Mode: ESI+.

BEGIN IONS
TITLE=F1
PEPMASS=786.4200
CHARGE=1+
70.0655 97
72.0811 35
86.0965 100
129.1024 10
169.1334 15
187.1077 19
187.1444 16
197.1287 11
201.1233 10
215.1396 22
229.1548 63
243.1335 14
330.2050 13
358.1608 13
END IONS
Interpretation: Fragments with one fitting formula: 86.0965 C5H12N+, 72.0811 C4H10N+, 70.0655 C4H8N+. tR 2.9 min.

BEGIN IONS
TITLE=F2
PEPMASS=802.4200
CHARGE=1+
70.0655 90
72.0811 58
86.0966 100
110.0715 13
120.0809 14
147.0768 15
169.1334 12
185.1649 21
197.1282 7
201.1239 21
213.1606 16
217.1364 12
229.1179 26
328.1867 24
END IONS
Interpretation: Fragments with one fitting formula: 147.0768 C5H11N2O3+, 120.0809 C8H10N+, 110.0715 C5H8N3+, 86.0966 C5H12N+, 72.0811 C4H10N+, 70.0655 C4H8N+. tR 3.2 min.

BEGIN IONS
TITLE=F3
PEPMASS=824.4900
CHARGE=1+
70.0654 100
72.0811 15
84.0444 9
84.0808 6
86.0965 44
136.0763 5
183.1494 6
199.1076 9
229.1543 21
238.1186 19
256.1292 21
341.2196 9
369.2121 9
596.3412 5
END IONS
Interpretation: Fragments with one fitting formula: 136.0763 C8H10NO+, 86.0965 C5H12N+, 84.0808 C5H10N+, 84.0444 C4H6NO+, 72.0811 C4H10N+, 70.0654 C4H8N+. tR 3.5 min.

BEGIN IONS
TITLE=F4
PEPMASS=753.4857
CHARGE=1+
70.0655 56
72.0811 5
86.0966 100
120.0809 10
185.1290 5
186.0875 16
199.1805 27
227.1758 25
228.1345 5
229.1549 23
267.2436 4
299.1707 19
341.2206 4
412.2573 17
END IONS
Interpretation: Ion C36H65N8O9+, likely [M+H]+ of C36H64N8O9; structure open. tR 3.5 min.
Peaks: 70.0655 C4H8N+; 72.0811 C4H10N+; 86.0966 C5H12N+; 120.0809 C8H10N+; 185.1290 C9H17N2O2+; 186.0875 C7H12N3O3+; 199.1805 C11H23N2O+; 227.1758 C12H23N2O2+; 228.1345 C10H18N3O3+; 229.1549 C11H21N2O3+; 267.2436 C16H31N2O+; 341.2206 C17H25N8+

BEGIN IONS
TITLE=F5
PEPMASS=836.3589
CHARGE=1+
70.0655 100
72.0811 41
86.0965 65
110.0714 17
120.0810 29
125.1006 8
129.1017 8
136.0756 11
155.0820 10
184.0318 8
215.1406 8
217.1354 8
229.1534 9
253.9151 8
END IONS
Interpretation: Fragments with one fitting formula: 155.0820 C7H11N2O2+, 136.0756 C8H10NO+, 120.0810 C8H10N+, 110.0714 C5H8N3+, 86.0965 C5H12N+, 72.0811 C4H10N+, 70.0655 C4H8N+. tR 3.5 min.

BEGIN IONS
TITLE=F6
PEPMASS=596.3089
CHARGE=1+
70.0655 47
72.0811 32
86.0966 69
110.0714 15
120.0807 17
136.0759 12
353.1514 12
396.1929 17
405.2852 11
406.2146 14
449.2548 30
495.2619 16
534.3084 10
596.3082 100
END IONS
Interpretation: Fragments with one fitting formula: 136.0759 C8H10NO+, 120.0807 C8H10N+, 110.0714 C5H8N3+, 86.0966 C5H12N+, 72.0811 C4H10N+, 70.0655 C4H8N+. tR 3.6 min.

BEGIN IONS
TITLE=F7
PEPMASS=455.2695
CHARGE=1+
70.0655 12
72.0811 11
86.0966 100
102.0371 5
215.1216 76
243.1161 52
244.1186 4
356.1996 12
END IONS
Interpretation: Tentative formulas, best first: C22H39N4O4S+, score 0.09. Fragments with one fitting formula: 86.0966 C5H12N+, 72.0811 C4H10N+, 70.0655 C4H8N+. tR 3.6 min.

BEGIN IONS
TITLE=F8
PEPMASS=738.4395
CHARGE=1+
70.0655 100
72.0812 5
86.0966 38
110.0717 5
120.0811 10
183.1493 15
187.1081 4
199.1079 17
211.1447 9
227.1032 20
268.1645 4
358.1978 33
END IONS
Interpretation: Fragments with one fitting formula: 120.0811 C8H10N+, 86.0966 C5H12N+, 72.0812 C4H10N+, 70.0655 C4H8N+. tR 3.7 min.

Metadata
Species: Mus musculus
Instrument: Q Exactive
Method: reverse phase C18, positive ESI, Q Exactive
Extract: methanol-water (1:1)
Project: ABX 3D Mouse Plates 1-16
